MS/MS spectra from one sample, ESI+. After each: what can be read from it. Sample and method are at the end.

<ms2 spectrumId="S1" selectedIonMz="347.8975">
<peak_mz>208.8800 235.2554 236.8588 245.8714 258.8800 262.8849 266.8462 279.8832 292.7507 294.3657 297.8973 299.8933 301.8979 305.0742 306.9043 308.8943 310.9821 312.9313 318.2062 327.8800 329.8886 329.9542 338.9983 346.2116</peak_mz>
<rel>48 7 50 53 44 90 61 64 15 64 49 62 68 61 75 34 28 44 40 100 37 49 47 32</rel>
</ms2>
Neutral losses: H2O to 329.8886, CH4S to 299.8933. tR 70 s.

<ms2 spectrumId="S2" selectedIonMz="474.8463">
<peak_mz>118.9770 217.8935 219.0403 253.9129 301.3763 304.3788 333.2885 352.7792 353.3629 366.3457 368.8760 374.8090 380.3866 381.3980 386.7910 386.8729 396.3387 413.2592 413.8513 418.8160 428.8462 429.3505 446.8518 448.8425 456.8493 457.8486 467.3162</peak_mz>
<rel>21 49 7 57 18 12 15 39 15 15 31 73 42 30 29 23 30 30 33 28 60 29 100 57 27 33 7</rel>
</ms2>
Candidate ion formulas, none certain: C8H9BrKN2O10S2+ 0.54. If right, neutral C8H9BrN2O10S2, [M+K]+. If C8H9BrKN2O10S2+: assigned ions: 446.8518 C7H9BrKN2O9S2+, 428.8462 C7H7BrKN2O8S2+, 418.8160 C6H5BrKO10S2+, 413.8513 C7H6BrKNO10S+, 368.8760 C6H7BrKN2O7S+. Neutral losses: CO to 446.8518. tR 94 s.

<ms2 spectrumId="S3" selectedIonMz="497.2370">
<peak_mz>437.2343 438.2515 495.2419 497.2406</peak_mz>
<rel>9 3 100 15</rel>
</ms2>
Ion formula probably C20H42KO11+. This ion alone may not settle the call. Some main peaks are unassigned, so the spectrum may be mixed. tR 163 s.

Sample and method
Organism: Homo sapiens
Mass spectrometer: maXis
This injection: clinical group: healthy; material: facial skin swab; method: C18 reverse phase, ESI positive, maXis; extract: ethanol-water 1:1
Data set: Shiseido skin samples
Tags: skin, beauty products
Accession: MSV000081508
